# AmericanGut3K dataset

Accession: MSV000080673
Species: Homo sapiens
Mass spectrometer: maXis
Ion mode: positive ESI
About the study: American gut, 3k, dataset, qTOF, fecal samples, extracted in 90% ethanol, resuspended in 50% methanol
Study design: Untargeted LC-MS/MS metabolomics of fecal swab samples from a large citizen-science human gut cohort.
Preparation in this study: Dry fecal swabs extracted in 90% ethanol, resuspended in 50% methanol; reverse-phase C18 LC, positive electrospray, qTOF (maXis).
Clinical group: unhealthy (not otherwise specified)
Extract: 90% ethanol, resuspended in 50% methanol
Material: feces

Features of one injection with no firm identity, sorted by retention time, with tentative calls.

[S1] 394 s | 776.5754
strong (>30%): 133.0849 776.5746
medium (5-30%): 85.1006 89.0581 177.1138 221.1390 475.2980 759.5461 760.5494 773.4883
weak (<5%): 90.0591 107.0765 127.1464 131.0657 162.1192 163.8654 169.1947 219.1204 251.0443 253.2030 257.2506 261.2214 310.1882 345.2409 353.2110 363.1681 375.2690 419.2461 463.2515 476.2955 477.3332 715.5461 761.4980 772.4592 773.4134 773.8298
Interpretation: Tentative composition C38H82NO14+.

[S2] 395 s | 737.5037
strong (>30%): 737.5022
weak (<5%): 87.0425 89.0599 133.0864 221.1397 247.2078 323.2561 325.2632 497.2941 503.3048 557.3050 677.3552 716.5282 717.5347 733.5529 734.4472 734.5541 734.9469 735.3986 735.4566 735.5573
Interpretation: The ion is C36H74NaO13+. This ion alone may not settle the call.

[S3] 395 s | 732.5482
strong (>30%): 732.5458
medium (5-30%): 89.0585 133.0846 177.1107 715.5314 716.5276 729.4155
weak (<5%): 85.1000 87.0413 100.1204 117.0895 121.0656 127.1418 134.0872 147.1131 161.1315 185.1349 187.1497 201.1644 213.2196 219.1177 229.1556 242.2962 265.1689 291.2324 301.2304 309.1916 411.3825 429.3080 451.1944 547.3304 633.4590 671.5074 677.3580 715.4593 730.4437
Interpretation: C36H78NO13+; most likely C36H74O13 as [M+NH4]+. No structure assigned.

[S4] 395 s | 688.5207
strong (>30%): 688.5211 [C34H74NO12+ precursor]
medium (5-30%): 85.0997 89.0580 133.0855 [C6H13O3+] 134.0896 177.1119 [C8H17O4+] 671.4951 [C34H71O12+ (NH3 lost)]
weak (<5%): 99.1156 [C7H15+] 103.0395 [C4H7O3+] 109.0990 113.1292 131.0672 169.1919 175.1011 179.1208 200.7730 213.2085 255.0601 259.2040 [C18H27O+] 292.2402 305.2566 308.2944 [C20H38NO+] 309.1938 [C17H27NO4+•] 331.2733 347.1679 [C16H27O8+] 377.7466 415.2462 432.2364 448.7493 451.2286 503.3158 563.3342 672.4960 685.4273 685.9590 686.9686
Interpretation: C34H74NO12+; most likely C34H70O12 as [M+NH4]+. No structure assigned. Likely class: Organooxygen compounds. A better scan would help confirm this.
Ranked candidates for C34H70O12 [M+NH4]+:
  CCCCCCCCCCCCOCCOCCOCCOCCOCCOCCOCCOCCOCCOCCOCCO 0.31
  CCCCCCCCCOCCOCCOCCOCCOCCOCCOCCOCCOCCOCCOCCOCCC 0.09
  CCCCCCOCCOCCOCCOCCOCCOCCOCCOCCOCCOCCOCCOCCCCCC 0.03
  none of these 0.57

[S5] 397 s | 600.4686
strong (>30%): 583.4441 [C30H63O10+ (NH3 lost)] 600.4703 [C30H66NO10+ precursor]
medium (5-30%): 85.0996 89.0597 [C4H9O2+] 133.0853 [C6H13O3+] 177.1112 [C8H17O4+] 415.2525 [C18H39O10+] 584.4453
weak (<5%): 87.0412 90.0558 97.1001 [C7H13+] 103.0384 [C4H7O3+] 107.0680 117.0887 127.1433 134.0883 135.1014 [C6H15O3+] 139.1502 155.0963 156.0965 169.1981 188.1032 207.1406 221.1338 257.2364 265.1577 [C19H21O+] 333.7110 357.2754 363.2753 451.2371 477.2760 481.2526 539.4117 [C28H59O9+ (C2H7NO lost)] 585.4454 586.4823 597.3885
Interpretation: Tentatively Polidocanol, CCCCCCCCCCCCOCCOCCOCCOCCOCCOCCOCCOCCOCCO or a related isomer (C30H62O10, [M+NH4]+). A better scan would help confirm this.
Ranked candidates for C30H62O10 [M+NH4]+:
  Polidocanol, CCCCCCCCCCCCOCCOCCOCCOCCOCCOCCOCCOCCOCCO 0.58
  none of these 0.42

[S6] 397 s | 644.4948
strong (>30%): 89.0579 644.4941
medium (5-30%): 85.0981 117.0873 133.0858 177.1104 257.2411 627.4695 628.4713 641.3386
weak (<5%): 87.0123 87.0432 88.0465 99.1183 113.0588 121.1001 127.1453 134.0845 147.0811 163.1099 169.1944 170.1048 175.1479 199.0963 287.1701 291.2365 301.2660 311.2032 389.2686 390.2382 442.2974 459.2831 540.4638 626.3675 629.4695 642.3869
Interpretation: Tentative composition C32H70NO11+. A better scan would help confirm this.

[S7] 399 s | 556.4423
strong (>30%): 539.4156 [C28H59O9+ (NH3 lost)] 556.4421 [C28H62NO9+ precursor]
medium (5-30%): 85.1002 [C6H13+] 89.0595 [C4H9O2+] 127.1476 [C9H19+] 133.0838 177.1105 257.2462 [C16H33O2+] 301.2736 [C18H37O3+] 371.2235 540.4174 553.2922 554.3130
weak (<5%): 81.0709 83.0842 87.0416 90.0646 109.0988 113.1316 [C8H17+] 125.0846 169.1990 201.1612 221.1408 232.1443 243.1245 257.1561 259.2728 289.1913 295.2766 309.1906 316.2608 391.6675 399.2715 433.2617 477.3805 [C26H53O7+ (C2H9NO2 lost)] 541.4130
Interpretation: C28H62NO9+; most likely C28H58O9 as [M+NH4]+. No structure assigned. A better scan would help confirm this.
Ranked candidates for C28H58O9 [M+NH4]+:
  Octaethylene glycol monododecyl ether, CCCCCCCCCCCCOCCOCCOCCOCCOCCOCCOCCOCCO 0.38
  none of these 0.62

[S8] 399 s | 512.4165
strong (>30%): 133.0859 [C6H13O3+] 495.3878 [C26H55O8+ (NH3 lost)] 496.3969 512.4172 [C26H58NO8+ precursor]
medium (5-30%): 85.0957 87.0430 [C4H7O2+] 89.0588 [C4H9O2+] 99.1159 [C7H15+] 121.0993 169.1925 177.1129 [C8H17O4+] 257.2517 301.2742 327.1923 495.2480 497.3969
weak (<5%): 103.0366 110.1090 121.0666 124.0789 147.0997 175.0943 202.0501 221.1391 [C10H21O5+] 245.0645 247.2056 265.1655 308.0059 363.3128 389.3448 451.3725 510.3010
Interpretation: C26H58NO8+; most likely C26H54O8 as [M+NH4]+. No structure assigned. A better scan would help confirm this.
Ranked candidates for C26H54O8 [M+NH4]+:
  Dodecylheptaglycol, CCCCCCCCCCCCOCCOCCOCCOCCOCCOCCOCCO 0.24
  none of these 0.76

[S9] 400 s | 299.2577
strong (>30%): 299.2572 [C18H35O3+ precursor]
medium (5-30%): 81.0692 [C6H9+] 83.0842 95.0843 97.1000 [C7H13+] 109.0993 111.1152 123.1161 [C9H15+] 141.1260 235.2421 [C17H31+ (CH2O2 + H2O lost)] 245.2258 [C18H29+ (3 H2O lost)] 253.2514 [C17H33O+ (CH2O2 lost)] 254.2548 263.2375 [C18H31O+ (2 H2O lost)] 281.2471 [C18H33O2+ (H2O lost)]
weak (<5%): 107.0843 [C8H11+] 125.1317 [C9H17+] 133.0995 137.0959 [C9H13O+] 142.1299 147.1180 151.1096 153.1263 [C10H17O+] 161.1318 [C12H17+] 165.1260 167.1403 175.1451 179.1419 179.1775 181.1584 [C12H21O+] 183.1337 189.1647 193.1597 246.2284 264.2415 282.2494
Interpretation: C18H35O3+; most likely C18H34O3 as [M+H]+. No structure assigned. Likely class: Fatty Acyls.
Ranked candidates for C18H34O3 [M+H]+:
  10-Oxooctadecanoic acid, CCCCCCCCC(=O)CCCCCCCCC(=O)O 0.26
  FA 18:1+1O, CCCCCCCCC1OC1CCCCCCCC(=O)O 0.05
  none of these 0.69

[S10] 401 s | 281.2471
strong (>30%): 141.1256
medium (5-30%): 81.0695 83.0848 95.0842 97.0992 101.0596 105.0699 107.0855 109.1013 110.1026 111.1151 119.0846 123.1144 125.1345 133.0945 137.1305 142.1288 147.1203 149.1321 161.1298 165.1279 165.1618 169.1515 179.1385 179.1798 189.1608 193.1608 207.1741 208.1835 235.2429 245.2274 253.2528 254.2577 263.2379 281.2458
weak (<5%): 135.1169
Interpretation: The ion is C18H33O2+. A better scan would help confirm this.

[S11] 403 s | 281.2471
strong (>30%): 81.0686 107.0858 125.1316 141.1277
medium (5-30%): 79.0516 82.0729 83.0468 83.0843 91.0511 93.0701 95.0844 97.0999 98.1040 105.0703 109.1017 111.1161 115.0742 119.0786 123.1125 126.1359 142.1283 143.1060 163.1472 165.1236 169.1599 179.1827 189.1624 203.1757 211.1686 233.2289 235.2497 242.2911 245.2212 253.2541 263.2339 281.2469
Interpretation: The ion is C18H33O2+. A better scan would help confirm this.

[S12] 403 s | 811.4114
strong (>30%): 811.4100 [C39H64NaO16+ precursor]
medium (5-30%): 187.1456 515.3409 [C24H51O11+] 571.3251 [C31H48NaO8+] 631.3445 [C33H52NaO10+] 749.4114 [C38H62NaO13+ (CH2O3 lost)] 751.3909 752.3890 [C37H61NaO14+•] 808.5471 809.4295 809.4913
weak (<5%): 107.0845 [C8H11+] 131.0835 133.0847 [C6H13O3+] 133.1021 143.0844 [C11H11+] 157.1005 [C12H13+] 189.1634 [C14H21+] 202.1609 239.1806 309.2552 370.2824 [C23H39NaO2+•] 481.2331 509.3189 511.3086 [C24H47O11+] 512.2936 569.3480 632.3391 691.3809 693.3771 [C35H58NaO12+] 730.4144 [C37H62O14+•] 750.4056 [C36H62O16+•] 753.4008 761.3599 807.4291 807.5485
Interpretation: Tentative composition C39H64NaO16+. A better scan would help confirm this.

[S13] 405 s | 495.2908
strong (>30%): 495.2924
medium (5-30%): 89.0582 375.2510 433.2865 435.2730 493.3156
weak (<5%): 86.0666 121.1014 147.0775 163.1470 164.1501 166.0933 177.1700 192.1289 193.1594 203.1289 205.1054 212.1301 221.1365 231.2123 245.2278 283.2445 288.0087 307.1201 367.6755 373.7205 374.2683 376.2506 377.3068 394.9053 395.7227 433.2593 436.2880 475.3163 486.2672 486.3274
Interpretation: Tentative composition C25H44NaO8+. A better scan would help confirm this.

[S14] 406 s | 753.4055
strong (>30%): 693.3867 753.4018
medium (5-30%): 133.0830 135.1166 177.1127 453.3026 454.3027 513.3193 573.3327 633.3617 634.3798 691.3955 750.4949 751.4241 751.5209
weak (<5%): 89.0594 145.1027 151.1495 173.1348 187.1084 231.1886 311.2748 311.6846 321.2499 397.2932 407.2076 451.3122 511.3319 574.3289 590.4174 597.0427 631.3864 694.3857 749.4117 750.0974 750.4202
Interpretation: Fragments with one fitting formula: 135.1166 C10H15+, 89.0594 C4H9O2+.

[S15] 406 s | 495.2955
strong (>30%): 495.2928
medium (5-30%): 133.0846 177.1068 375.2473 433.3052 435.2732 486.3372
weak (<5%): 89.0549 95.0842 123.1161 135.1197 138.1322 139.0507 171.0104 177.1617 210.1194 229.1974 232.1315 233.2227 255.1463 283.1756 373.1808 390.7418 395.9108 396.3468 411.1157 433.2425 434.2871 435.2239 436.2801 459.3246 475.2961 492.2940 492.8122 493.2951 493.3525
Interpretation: Tentative composition C25H44NaO8+. A better scan would help confirm this.
